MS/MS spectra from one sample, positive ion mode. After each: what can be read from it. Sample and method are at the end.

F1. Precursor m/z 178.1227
81.070 3 C6H9+ (C5H7NO lost)
83.086 2
88.022 4
91.054 14 C7H7+ (C4H9NO lost)
95.086 3 C7H11+ (C4H5NO lost)
97.102 2
97.992 3
107.087 2
116.002 3
119.049 46 C8H7O+ (C3H9N lost)
119.087 3
120.052 5
121.066 2
121.103 3
133.065 14 C9H9O+ (C2H7N lost)
133.103 2
150.055 5
161.060 62
161.135 2
162.064 4
178.123 100 precursor
Annotation: Composition C11H16NO+; not identified further. Confidence 1.00. RT = 222 s

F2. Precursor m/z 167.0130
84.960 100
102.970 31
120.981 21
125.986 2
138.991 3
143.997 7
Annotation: Likely inorganic or metal-containing ion. Confidence 0.80. RT = 220 s

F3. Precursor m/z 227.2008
81.070 10 C6H9+
83.086 9 C6H11+
90.977 6
93.070 7 C7H9+
95.085 14 C7H11+
97.065 6 C6H9O+
97.101 9 C7H13+
107.085 7 C8H11+
109.101 11 C8H13+
111.118 4
119.086 100 C9H11+
120.090 5
121.101 8
125.097 4
135.117 10
139.114 4
149.134 4
163.940 8
181.951 5
191.180 9 C14H23+ (2 H2O lost)
209.190 5 C14H25O+ (H2O lost)
210.091 8
Annotation: Ion C14H27O2+, likely [M+H]+ of C14H26O2; structure open. This scan alone may not settle the call. Confidence 0.76. RT = 226 s

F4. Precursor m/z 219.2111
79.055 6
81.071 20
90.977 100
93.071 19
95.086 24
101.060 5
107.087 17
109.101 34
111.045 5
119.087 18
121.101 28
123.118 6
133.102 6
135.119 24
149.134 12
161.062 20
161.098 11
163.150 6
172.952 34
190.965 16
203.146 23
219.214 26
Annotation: Composition C16H27+; not identified further. Another ion of the same compound would help confirm this. RT = 222 s

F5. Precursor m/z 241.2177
81.070 100 C6H9+
83.086 65 C6H11+
85.066 23 C5H9O+
85.102 23 C6H13+
93.070 38 C7H9+
95.086 76 C7H11+
97.066 29 C6H9O+
97.101 47 C7H13+
107.086 54 C8H11+
109.101 63 C8H13+
111.044 33
111.082 29
121.101 53
123.117 69
125.098 22
135.117 58
138.128 38
139.113 25
149.135 39
197.015 30
205.195 50 C15H25+ (2 H2O lost)
223.209 28
Annotation: Ion C15H29O2+, likely [M+H]+ of C15H28O2; structure open. Confidence 0.85. RT = 220 s

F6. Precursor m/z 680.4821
327.083 8
383.141 29 C22H24O4P+
384.149 4
439.203 56 C26H32O4P+
440.206 17
495.266 100 C30H40O4P+
496.269 34
497.277 3
551.329 42 C34H48O4P+
552.332 19
607.391 37 C38H56O4P+ (C4H11N lost)
608.394 19
663.455 26 C42H64O4P+ (NH3 lost)
664.467 12
Annotation: Likely Tris(2,4-di-tert-butylphenyl)phosphate, CC(C)(C)c1ccc(OP(=O)(Oc2ccc(C(C)(C)C)cc2C(C)(C)C)Oc2ccc(C(C)(C)C)cc2C(C)(C)C)c(C(C)(C)C)c1 (C42H63O4P, [M+NH4]+). Likely class: Organic phosphoric acids and derivatives. Confidence 0.85. RT = 224 s.
Ranked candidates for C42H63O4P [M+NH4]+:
Tris(2,4-di-tert-butylphenyl)phosphate, CC(C)(C)c1ccc(OP(=O)(Oc2ccc(C(C)(C)C)cc2C(C)(C)C)Oc2ccc(C(C)(C)C)cc2C(C)(C)C)c(C(C)(C)C)c1, p=85%
other, p=15%

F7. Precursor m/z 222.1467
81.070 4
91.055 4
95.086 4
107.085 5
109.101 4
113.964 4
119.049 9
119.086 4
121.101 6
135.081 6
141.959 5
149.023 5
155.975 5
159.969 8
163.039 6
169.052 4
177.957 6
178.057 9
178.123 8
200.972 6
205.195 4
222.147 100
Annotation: Composition C11H21NNaO2+; not identified further. Another ion of the same compound would help confirm this. RT = 228 s

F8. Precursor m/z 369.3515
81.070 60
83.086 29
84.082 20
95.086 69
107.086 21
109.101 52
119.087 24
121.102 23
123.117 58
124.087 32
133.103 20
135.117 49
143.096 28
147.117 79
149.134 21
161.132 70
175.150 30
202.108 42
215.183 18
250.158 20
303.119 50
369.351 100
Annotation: By mass alone: 161.132 C12H17+, 147.117 C11H15+, 124.087 C6H10N3+, 109.101 C8H13+, 107.086 C8H11+, 95.086 C7H11+, 84.082 C5H10N+, 83.086 C6H11+, 81.070 C6H9+. No confident formula. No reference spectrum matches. RT = 225 s

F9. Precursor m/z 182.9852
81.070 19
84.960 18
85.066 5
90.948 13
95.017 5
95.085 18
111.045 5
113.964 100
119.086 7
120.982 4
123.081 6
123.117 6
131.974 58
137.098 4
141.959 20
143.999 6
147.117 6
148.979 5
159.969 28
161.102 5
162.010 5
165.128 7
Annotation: Likely inorganic or metal-containing ion. Confidence 0.80. RT = 224 s

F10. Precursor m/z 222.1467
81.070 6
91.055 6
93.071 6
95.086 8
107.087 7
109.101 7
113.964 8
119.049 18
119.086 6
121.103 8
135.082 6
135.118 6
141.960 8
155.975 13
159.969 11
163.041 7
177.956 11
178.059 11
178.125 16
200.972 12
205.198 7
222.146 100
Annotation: Composition C11H21NNaO2+; not identified further. Another ion of the same compound would help confirm this. RT = 222 s

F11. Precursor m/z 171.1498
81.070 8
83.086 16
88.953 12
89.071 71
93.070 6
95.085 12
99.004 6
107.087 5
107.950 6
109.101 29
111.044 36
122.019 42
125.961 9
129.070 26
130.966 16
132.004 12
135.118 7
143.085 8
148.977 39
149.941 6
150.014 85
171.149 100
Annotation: Tentative composition C9H19N2O+. This spectrum alone may not be enough to confirm it. Some main peaks are unassigned, so the spectrum may be mixed. RT = 230 s

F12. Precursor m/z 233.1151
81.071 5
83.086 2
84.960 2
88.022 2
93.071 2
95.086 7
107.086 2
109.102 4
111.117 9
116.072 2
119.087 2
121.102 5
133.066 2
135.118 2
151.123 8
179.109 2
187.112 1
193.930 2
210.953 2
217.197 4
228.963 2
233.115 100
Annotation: By mass alone: 151.123 C9H15N2+, 111.117 C8H15+, 107.086 C8H11+, 95.086 C7H11+, 93.071 C7H9+, 83.086 C6H11+, 81.071 C6H9+. No confident formula. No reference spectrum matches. RT = 223 s

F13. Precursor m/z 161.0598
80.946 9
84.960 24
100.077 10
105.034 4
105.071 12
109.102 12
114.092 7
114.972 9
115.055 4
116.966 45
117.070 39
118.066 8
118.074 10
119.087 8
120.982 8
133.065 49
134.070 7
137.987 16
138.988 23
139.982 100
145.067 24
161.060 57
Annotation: Tentative composition C10H9O2+. This spectrum alone may not be enough to confirm it. Some main peaks are unassigned, so the spectrum may be mixed. RT = 230 s

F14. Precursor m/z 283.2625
81.070 93 C6H9+
83.086 77 C6H11+
85.101 39 C6H13+
93.070 32 C7H9+
95.086 91 C7H11+
97.101 54 C7H13+
107.086 100 C8H11+
108.090 34
109.101 58 C8H13+
111.080 27 C7H11O+
111.117 28 C8H15+
119.087 24
121.101 48
123.117 34
125.096 27 C8H13O+
135.080 89
135.117 51
136.086 57
149.133 35 C11H17+
163.148 26
202.108 27
247.242 36 C18H31+ (2 H2O lost)
Annotation: Ion C18H35O2+, likely [M+H]+ of C18H34O2; structure open. Confidence 0.76. RT = 225 s

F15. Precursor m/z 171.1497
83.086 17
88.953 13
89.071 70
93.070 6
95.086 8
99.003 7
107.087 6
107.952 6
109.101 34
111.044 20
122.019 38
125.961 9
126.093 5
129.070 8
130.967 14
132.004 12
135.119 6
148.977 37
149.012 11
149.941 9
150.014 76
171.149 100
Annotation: Tentative composition C9H19N2O+. This spectrum alone may not be enough to confirm it. RT = 224 s

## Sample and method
Organisms in the study include: Homo sapiens, Propionibacterium acnes
MS platform: Q Exactive
Preparation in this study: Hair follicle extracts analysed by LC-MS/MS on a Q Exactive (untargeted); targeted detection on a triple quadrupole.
Study design: Hair follicle extracts were analysed to detect propimycin, a cyclic peptide potentially produced by Propionibacterium acnes in skin pores. Untargeted LC-MS was combined with targeted analysis. Samples include patient follicle extracts, colony samples, blanks and standards.
Study: hair follicles propimycin detection
Accession: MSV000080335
